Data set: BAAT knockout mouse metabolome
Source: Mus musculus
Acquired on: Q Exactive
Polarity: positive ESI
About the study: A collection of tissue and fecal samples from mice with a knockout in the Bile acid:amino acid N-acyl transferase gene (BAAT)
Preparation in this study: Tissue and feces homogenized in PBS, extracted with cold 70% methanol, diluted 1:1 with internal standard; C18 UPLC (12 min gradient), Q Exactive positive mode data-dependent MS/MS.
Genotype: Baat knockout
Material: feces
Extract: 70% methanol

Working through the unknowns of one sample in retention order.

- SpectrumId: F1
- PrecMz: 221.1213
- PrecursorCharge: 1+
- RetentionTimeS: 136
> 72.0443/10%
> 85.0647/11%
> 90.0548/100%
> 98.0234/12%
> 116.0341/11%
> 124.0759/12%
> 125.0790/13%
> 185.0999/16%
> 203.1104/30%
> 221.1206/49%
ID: [M+H]+ of C9H17NO5, probably pantothenic acid, CC(C)(CO)C(O)C(=O)NCCC(=O)O. The selected precursor is its M+1 isotope peak. (p = 0.81)

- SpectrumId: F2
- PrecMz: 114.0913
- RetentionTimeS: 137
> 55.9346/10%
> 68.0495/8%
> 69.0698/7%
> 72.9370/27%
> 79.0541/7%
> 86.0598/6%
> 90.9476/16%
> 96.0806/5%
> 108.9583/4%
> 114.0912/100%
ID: Ion C6H12NO+, likely [M+H]+ of C6H11NO; structure open.

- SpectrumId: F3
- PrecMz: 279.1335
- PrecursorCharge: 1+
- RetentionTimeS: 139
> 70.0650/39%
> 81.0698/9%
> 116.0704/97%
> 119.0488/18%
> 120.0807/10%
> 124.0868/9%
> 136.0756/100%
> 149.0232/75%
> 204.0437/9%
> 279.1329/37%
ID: [M+H]+ of C14H18N2O4; probably tyrosyl-proline, NC(Cc1ccc(O)cc1)C(=O)N1CCCC1C(=O)O or a near isomer. Likely class: Carboxylic acids and derivatives. (p = 0.70).
Peaks:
  279.1329: precursor
  149.0232: C8H5O3+
  136.0756: C8H10NO+
  120.0807: C8H10N+
  119.0488: C8H7O+
  116.0704: C5H10NO2+
  81.0698: C6H9+
  70.0650: C4H8N+
Chance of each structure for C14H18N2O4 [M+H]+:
  tyrosyl-proline, NC(Cc1ccc(O)cc1)C(=O)N1CCCC1C(=O)O: 0.32
  NC(Cc1ccccc1)C(=O)N1CC(O)CC1C(=O)O: 0.12
  other: 0.56

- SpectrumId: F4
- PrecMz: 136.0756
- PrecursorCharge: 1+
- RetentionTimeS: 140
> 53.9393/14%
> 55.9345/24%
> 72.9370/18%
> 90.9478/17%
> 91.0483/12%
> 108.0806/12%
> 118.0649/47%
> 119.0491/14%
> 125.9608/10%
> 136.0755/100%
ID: Ion formula C8H10NO+; adduct and structure open.

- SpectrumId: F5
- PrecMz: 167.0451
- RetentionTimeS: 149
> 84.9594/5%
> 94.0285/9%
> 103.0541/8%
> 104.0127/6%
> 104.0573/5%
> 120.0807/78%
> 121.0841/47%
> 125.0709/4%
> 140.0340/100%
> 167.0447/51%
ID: Best ion formula, uncertain: C7H7N2O3+.

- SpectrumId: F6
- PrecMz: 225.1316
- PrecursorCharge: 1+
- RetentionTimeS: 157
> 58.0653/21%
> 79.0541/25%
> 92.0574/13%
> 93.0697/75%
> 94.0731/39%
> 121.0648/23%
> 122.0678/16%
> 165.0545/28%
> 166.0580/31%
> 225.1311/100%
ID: Neutral losses: C3H9N to 166.0580. Low-mass fragments fit 121.0648 C8H9O+, 93.0697 C7H9+, 79.0541 C6H7+, 58.0653 C3H8N+. No formula scored well. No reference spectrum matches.

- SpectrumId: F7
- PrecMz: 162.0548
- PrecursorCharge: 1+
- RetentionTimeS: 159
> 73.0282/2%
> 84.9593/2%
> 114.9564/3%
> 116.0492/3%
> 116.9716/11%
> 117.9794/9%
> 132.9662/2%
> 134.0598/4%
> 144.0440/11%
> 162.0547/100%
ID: Ion C9H8NO2+, likely [M+H]+ of C9H7NO2; structure open.

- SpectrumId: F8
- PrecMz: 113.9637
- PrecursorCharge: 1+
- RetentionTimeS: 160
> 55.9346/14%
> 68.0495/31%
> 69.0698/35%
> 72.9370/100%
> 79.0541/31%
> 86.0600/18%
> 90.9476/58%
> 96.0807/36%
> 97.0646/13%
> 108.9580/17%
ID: Probably not a sample metabolite as such: iron adduct ion, FeC2H4NO+. (p = 0.97)

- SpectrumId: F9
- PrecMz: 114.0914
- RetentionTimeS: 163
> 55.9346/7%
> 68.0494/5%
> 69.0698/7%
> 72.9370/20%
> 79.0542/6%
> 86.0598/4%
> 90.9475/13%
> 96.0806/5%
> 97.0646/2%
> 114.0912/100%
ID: Ion C6H12NO+, likely [M+H]+ of C6H11NO; structure open.

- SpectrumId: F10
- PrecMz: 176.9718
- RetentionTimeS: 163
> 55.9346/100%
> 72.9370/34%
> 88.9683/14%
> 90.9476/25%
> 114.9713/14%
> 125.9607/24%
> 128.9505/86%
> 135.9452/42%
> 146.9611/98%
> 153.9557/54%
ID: Likely inorganic or metal-containing ion. (p = 0.80)

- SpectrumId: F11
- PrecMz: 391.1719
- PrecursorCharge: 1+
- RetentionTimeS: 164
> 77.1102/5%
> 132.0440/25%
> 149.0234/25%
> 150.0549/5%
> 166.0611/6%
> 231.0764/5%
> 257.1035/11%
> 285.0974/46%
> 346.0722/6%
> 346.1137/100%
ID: Neutral losses: C2H7N to 346.1137. No formula scored well. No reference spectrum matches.

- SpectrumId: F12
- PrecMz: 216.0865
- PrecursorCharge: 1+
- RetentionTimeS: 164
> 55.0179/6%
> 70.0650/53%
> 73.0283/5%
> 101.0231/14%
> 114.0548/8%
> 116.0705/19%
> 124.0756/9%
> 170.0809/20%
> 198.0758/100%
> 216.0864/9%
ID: [M+H]+ of C9H13NO5, probably Succinyl-L-proline, O=C(O)CCC(=O)N1CCCC1C(=O)O. Likely class: Carboxylic acids and derivatives. (p = 0.78).
Peaks:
  216.0864: precursor
  198.0758: C9H12NO4+
  170.0809: C8H12NO3+
  124.0756: C7H10NO+
  116.0705: C5H10NO2+ (piece *N1CCCC1C(=O)O)
  114.0548: C5H8NO2+ (piece *N1CCCC1C(=O)O)
  101.0231: C4H5O3+ (piece *C(=O)CCC(=O)O)
  73.0283: C3H5O2+
  70.0650: C4H8N+ pyrrolinium (proline/pyrrolidine immonium)
  55.0179: C3H3O+
Chance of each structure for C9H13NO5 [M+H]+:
  Succinyl-L-proline, O=C(O)CCC(=O)N1CCCC1C(=O)O: 0.78
  other: 0.22

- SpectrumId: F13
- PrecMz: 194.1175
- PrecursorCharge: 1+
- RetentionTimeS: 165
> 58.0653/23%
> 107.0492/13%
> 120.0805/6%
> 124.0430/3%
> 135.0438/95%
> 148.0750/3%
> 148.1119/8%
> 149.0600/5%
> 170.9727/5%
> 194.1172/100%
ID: [M]+ of C11H16NO2; best candidate, uncertain: (4-carboxyphenyl)methyl-trimethylazanium, C[N+](C)(C)Cc1ccc(C(=O)O)cc1. (p = 0.56).
Peaks:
  194.1172: precursor
  149.0600: C9H9O2+
  148.1119: C10H14N+
  135.0438: C8H7O2+
  120.0805: C8H10N+
  107.0492: C7H7O+
  58.0653: C3H8N+
Chance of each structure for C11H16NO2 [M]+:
  (4-carboxyphenyl)methyl-trimethylazanium, C[N+](C)(C)Cc1ccc(C(=O)O)cc1: 0.56
  (3-carboxyphenyl)methyl-trimethylazanium, C[N+](C)(C)Cc1cccc(C(=O)O)c1: 0.06
  other: 0.38

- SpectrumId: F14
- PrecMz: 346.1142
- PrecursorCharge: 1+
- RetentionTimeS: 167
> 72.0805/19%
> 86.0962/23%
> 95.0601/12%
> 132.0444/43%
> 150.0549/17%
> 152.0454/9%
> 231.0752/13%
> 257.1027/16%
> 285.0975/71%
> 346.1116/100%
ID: Formula candidates: C15H16N5O5+ (92% of fragment height). If right, neutral C15H15N5O5, [M+H]+. Assuming C15H16N5O5+: fragment formulas: 285.0975 C14H13N4O3+, 257.1027 C13H13N4O2+, 152.0454 C6H6N3O2+, 150.0549 C8H8NO2+, 132.0444 C8H6NO+, 95.0601 C5H7N2+, 72.0805 C4H10N+. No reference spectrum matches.

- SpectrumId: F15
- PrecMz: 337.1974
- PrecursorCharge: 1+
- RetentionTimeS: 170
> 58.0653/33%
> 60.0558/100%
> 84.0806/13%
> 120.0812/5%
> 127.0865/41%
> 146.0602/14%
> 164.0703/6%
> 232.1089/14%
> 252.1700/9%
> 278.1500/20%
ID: Low-mass fragments fit 127.0865 C6H11N2O+, 84.0806 C5H10N+, 58.0653 C3H8N+. Formula candidates: C15H25N6O3+ (91% of fragment height). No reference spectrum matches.

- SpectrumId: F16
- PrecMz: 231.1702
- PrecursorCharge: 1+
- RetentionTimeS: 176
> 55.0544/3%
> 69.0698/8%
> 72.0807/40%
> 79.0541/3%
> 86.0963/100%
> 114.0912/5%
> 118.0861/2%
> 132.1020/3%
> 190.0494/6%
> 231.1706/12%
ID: Tentatively H-Ile-Val-OH, CCC(C)C(N)C(=O)NC(C(=O)O)C(C)C or a related isomer (C11H22N2O3, [M+H]+). Likely class: Carboxylic acids and derivatives. (p = 0.51).
Peaks:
  231.1706: precursor
  114.0912: C6H12NO+
  86.0963: C5H12N+
  72.0807: C4H10N+
  69.0698: C5H9+
Chance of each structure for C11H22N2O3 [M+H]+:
  H-Ile-Val-OH, CCC(C)C(N)C(=O)NC(C(=O)O)C(C)C: 0.51
  Leucylvaline, CC(C)CC(N)C(=O)NC(C(=O)O)C(C)C: 0.06
  other: 0.43

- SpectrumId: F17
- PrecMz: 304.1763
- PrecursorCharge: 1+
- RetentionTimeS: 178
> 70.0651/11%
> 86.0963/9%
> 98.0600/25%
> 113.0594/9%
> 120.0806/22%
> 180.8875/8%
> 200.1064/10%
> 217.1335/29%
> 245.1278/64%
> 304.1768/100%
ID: [M+H]+ of C15H21N5O2; probably N=C(N)NCCCC1NC(=O)C(Cc2ccccc2)NC1=O or a near isomer. Likely class: Carboxylic acids and derivatives. (p = 0.77).
Peaks:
  304.1768: precursor
  245.1278: C14H17N2O2+
  217.1335: C13H17N2O+
  200.1064: C13H14NO+
  120.0806: C8H10N+
  113.0594: C6H9O2+
  98.0600: C5H8NO+
  86.0963: C5H12N+
  70.0651: C4H8N+
Chance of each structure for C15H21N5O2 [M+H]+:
  N=C(N)NCCCC1NC(=O)C(Cc2ccccc2)NC1=O: 0.77
  other: 0.23

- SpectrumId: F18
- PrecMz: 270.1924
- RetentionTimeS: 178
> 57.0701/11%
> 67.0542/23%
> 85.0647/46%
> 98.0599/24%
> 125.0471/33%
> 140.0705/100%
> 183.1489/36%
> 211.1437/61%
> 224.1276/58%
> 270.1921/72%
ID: Tentatively cyclo(L-Leu-Arg), CC(C)CC1NC(=O)C(CCCNC(=N)N)NC1=O or a related isomer (C12H23N5O2, [M+H]+). Likely class: Carboxylic acids and derivatives. (p = 0.52).
Peaks:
  270.1921: precursor
  211.1437: C11H19N2O2+
  183.1489: C10H19N2O+
  140.0705: C7H10NO2+
  125.0471: C6H7NO2+•
  98.0599: C5H8NO+
  85.0647: C5H9O+
  67.0542: C5H7+
  57.0701: C4H9+
Chance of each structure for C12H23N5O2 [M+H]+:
  cyclo(L-Leu-Arg), CC(C)CC1NC(=O)C(CCCNC(=N)N)NC1=O: 0.41
  CCC(C)C1NC(=O)C(CCCNC(=N)N)NC1=O (in silico): 0.05
  other: 0.54

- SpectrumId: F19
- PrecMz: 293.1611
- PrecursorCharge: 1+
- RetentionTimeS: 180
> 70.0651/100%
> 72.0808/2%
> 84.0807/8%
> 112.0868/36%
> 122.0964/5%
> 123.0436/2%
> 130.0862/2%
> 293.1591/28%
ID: Best ion formula, uncertain: C14H21N4O3+. (p = 0.58).
Peaks:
  293.1591: precursor
  122.0964: C8H12N+
  112.0868: C5H10N3+
  84.0807: C5H10N+
  70.0651: C4H8N+

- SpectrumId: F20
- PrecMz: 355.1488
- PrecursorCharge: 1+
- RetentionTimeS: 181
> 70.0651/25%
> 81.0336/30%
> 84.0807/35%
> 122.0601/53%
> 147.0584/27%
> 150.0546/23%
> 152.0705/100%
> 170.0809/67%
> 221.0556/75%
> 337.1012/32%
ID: Best ion formula, uncertain: C16H23N2O7+. (p = 0.50).
Peaks:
  221.0556: C10H9N2O4+
  170.0809: C8H12NO3+
  152.0705: C8H10NO2+
  150.0546: C8H8NO2+
  122.0601: C7H8NO+
  84.0807: C5H10N+
  81.0336: C5H5O+
  70.0651: C4H8N+

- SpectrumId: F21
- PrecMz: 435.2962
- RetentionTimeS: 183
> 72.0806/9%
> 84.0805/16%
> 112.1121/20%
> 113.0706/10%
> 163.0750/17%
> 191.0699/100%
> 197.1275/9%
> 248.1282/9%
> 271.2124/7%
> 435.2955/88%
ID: Low-mass fragments fit 113.0706 C5H9N2O+, 112.1121 C7H14N+, 84.0805 C5H10N+, 72.0806 C4H10N+. Often a marker: 84.0805 (lysine or pipecolate immonium); isomers are possible. Formula candidates: C23H39N4O4+ (100% of fragment height). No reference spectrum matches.

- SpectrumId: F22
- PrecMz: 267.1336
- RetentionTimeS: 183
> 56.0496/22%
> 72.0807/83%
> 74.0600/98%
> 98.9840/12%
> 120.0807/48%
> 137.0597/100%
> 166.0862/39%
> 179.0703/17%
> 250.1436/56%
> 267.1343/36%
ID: [M+H]+ of C13H18N2O4; probably H-Thr-Phe-OH, CC(O)C(N)C(=O)NC(Cc1ccccc1)C(=O)O or a near isomer. Likely class: Carboxylic acids and derivatives. (p = 0.82).
Peaks:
  267.1343: precursor
  179.0703: C10H11O3+
  166.0862: C9H12NO2+
  137.0597: C8H9O2+
  120.0807: C8H10N+
  74.0600: C3H8NO+
  72.0807: C4H10N+
  56.0496: C3H6N+
Chance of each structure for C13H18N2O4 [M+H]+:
  H-Thr-Phe-OH, CC(O)C(N)C(=O)NC(Cc1ccccc1)C(=O)O: 0.82
  other: 0.18

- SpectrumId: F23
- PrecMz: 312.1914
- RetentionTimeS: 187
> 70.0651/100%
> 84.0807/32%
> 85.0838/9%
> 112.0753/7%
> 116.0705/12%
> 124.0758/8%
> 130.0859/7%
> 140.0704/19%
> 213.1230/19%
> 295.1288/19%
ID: Tentatively Val-pro-pro, CC(C)C(N)C(=O)N1CCCC1C(=O)N1CCCC1C(=O)O or a related isomer (C15H25N3O4, [M+H]+). (p = 0.58).
Peaks:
  213.1230: C10H17N2O3+
  140.0704: C7H10NO2+
  130.0859: C6H12NO2+
  124.0758: C7H10NO+
  116.0705: C5H10NO2+
  112.0753: C6H10NO+
  84.0807: C5H10N+
  70.0651: C4H8N+
Chance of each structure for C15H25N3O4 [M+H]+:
  Val-pro-pro, CC(C)C(N)C(=O)N1CCCC1C(=O)N1CCCC1C(=O)O: 0.18
  Pro-Val-Pro, CC(C)C(NC(=O)C1CCCN1)C(=O)N1CCCC1C(=O)O: 0.12
  other: 0.70

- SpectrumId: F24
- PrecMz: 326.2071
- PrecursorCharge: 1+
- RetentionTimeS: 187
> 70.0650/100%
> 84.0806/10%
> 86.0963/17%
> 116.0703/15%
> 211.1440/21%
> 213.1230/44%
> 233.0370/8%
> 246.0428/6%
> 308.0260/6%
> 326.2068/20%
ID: Tentatively Ile-Pro-Pro, CCC(C)C(N)C(=O)N1CCCC1C(=O)N1CCCC1C(=O)O or a related isomer (C16H27N3O4, [M+H]+). Likely class: Polypeptides. (p = 0.55).
Peaks:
  326.2068: precursor
  213.1230: C10H17N2O3+
  211.1440: C11H19N2O2+
  116.0703: C5H10NO2+
  86.0963: C5H12N+
  84.0806: C5H10N+
  70.0650: C4H8N+
Chance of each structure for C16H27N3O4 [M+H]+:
  Ile-Pro-Pro, CCC(C)C(N)C(=O)N1CCCC1C(=O)N1CCCC1C(=O)O: 0.55
  Leu-Pro-Pro, CC(C)CC(N)C(=O)N1CCCC1C(=O)N1CCCC1C(=O)O: 0.13
  other: 0.32

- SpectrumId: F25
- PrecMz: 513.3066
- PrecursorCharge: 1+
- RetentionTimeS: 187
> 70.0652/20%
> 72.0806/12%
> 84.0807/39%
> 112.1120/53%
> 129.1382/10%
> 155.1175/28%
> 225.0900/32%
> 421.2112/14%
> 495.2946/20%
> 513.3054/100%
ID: Formula candidates: C28H41N4O5+ (91% of fragment height). If right, neutral C28H40N4O5, [M+H]+. Assuming C28H41N4O5+: peaks explained: 495.2946 C28H39N4O4+, 421.2112 C25H29N2O4+, 225.0900 C15H13O2+, 155.1175 C8H15N2O+, 129.1382 C7H17N2+, 112.1120 C7H14N+, 84.0807 C5H10N+, 72.0806 C4H10N+, 70.0652 C4H8N+. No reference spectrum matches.

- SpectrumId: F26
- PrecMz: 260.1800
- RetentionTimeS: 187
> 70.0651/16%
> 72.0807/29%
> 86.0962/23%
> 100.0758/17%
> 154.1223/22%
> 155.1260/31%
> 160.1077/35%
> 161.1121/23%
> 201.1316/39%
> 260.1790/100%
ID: Best ion formula, uncertain: C11H23N4O3+. The selected precursor is its M+1 isotope peak. (p = 0.69)

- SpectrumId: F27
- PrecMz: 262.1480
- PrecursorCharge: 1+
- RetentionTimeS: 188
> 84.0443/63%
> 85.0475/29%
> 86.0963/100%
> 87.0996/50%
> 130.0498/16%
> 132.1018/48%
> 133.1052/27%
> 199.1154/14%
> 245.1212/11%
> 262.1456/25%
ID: Neutral losses: NH3 to 245.1212, C5H7NO3 to 133.1052. Low-mass fragments fit 132.1018 C6H14NO2+, 130.0498 C5H8NO3+, 86.0963 C5H12N+, 84.0443 C4H6NO+. Often a marker: 86.0963 (leucine or isoleucine immonium), 84.0443 (glutamate or glutamine fragment); isomers are possible. No formula scored well. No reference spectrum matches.

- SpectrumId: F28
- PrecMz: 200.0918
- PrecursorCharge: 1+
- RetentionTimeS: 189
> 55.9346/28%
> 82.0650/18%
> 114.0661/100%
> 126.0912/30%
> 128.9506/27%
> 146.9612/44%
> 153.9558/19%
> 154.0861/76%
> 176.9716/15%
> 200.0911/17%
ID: Ion formula C9H14NO4+; adduct and structure open. A better scan would help confirm this.

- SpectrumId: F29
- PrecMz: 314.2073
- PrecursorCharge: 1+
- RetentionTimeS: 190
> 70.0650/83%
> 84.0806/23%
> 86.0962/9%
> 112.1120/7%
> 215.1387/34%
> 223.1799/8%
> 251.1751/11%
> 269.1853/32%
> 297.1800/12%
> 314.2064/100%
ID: Ion C15H28N3O4+, likely [M+H]+ of C15H27N3O4; structure open. A better scan would help confirm this. (p = 0.86).
Peaks:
  314.2064: precursor
  297.1800: C15H25N2O4+
  269.1853: C14H25N2O3+
  251.1751: C14H23N2O2+
  223.1799: C13H23N2O+
  215.1387: C10H19N2O3+
  112.1120: C7H14N+
  86.0962: C5H12N+
  84.0806: C5H10N+
  70.0650: C4H8N+
Chance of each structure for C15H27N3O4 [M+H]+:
  Val-Pro-Val, CC(C)C(N)C(=O)N1CCCC1C(=O)NC(C(=O)O)C(C)C: 0.18
  Pro-Val-Val, CC(C)C(NC(=O)C(NC(=O)C1CCCN1)C(C)C)C(=O)O: 0.07
  Val-Val-Pro, CC(C)C(N)C(=O)NC(C(=O)N1CCCC1C(=O)O)C(C)C: 0.05
  other: 0.70

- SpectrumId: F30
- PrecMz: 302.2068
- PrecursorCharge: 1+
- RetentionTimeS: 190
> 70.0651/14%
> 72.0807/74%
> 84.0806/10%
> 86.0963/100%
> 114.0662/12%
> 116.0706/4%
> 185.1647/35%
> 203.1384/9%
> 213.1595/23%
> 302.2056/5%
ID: Tentatively Ile-Val-Ala, CCC(C)C(N)C(=O)NC(C(=O)NC(C)C(=O)O)C(C)C or a related isomer (C14H27N3O4, [M+H]+). Likely class: Polypeptides. (p = 0.51).
Peaks:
  302.2056: precursor
  213.1595: C11H21N2O2+
  203.1384: C9H19N2O3+
  185.1647: C10H21N2O+
  114.0662: C4H8N3O+
  86.0963: C5H12N+
  84.0806: C5H10N+
  72.0807: C4H10N+
  70.0651: C4H8N+
Chance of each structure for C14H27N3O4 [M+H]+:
  Ile-Val-Ala, CCC(C)C(N)C(=O)NC(C(=O)NC(C)C(=O)O)C(C)C: 0.24
  Val-Ile-Ala, CCC(C)C(NC(=O)C(N)C(C)C)C(=O)NC(C)C(=O)O: 0.04
  Leu-Val-Ala, CC(C)CC(N)C(=O)NC(C(=O)NC(C)C(=O)O)C(C)C: 0.03
  other: 0.69
